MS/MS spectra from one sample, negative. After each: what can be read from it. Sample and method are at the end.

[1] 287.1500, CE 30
# Top (>50%)
59.0138 [C2H3O2-]
# High (15-50%)
227.9722
# Mid (4-15%)
94.8580
Ion formula probably C14H23O6-. Estimated probability 0.83. The spectrum may be mixed. Retention 27.8 min.

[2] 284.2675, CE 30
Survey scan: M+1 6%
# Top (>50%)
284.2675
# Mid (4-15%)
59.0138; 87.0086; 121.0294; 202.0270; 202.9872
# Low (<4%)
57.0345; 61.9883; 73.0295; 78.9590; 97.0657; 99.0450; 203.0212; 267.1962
Unknown. Retention 27.8 min.

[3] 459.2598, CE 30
# Top (>50%)
59.0137 [C2H3O2-]
# High (15-50%)
61.9882; 184.8137
Ion formula probably C23H39O9-. This scan alone may not settle the call. Estimated probability 0.89. The spectrum may be mixed. Retention 27.8 min.

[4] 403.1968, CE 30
# Top (>50%)
59.0138 [C2H3O2-]; 87.0088 [C3H3O3-]
# High (15-50%)
57.0346 [C3H5O-]; 61.9884; 95.8554
Ion formula probably C19H31O9-. Estimated probability 0.64. The spectrum may be mixed. Retention 27.8 min.

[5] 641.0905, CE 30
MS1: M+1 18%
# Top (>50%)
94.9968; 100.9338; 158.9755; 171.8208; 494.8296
Likely inorganic or metal-containing ion. Estimated probability 0.65. Retention 27.8 min.

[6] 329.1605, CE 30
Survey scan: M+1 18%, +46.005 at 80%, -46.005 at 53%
# Top (>50%)
59.0138 [C2H3O2-]; 329.1602 [C16H25O7- precursor]
# High (15-50%)
87.0087 [C3H3O3-]; 127.0391 [C6H7O3-]
Ion formula probably C16H25O7-. Estimated probability 0.83. Retention 27.8 min.

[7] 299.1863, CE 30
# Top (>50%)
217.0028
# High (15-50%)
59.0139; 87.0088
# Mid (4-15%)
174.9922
Ion formula probably C16H27O5-. Another ion of the same compound would help confirm this. Much of the strong signal is not assigned to this ion. The spectrum may be mixed. Retention 27.8 min.

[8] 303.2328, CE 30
# Top (>50%)
59.0137 [C2H3O2-]
# High (15-50%)
87.0091; 185.0816; 227.7856; 303.2319 [C20H31O2- precursor]
Ion formula probably C20H31O2-. This scan alone may not settle the call. Estimated probability 0.88. The spectrum may be mixed. Retention 27.8 min.

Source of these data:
Sample origin: Caenorhabditis elegans
Acquired on: Thermo Orbitrap ID-X Tribrid
Preparation in this study: ~5,000 day 1 adult worms, Folch extraction with LipidSplash standards; reversed phase C18 UHPLC (Accucore), Orbitrap ID-X, positive and negative ESI, data-dependent MS2.
Study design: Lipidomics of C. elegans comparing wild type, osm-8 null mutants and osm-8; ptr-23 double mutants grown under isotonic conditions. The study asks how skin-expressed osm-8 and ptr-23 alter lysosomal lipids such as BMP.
Sample: time: day 1 adult; medium: NGM plates with OP50, 51 mM NaCl; method: negative mode lipidomics, C18; material: whole worms (day 1 adults); genotype: osm-8(dr170) ptr-23(dr180) double mutant
Dataset: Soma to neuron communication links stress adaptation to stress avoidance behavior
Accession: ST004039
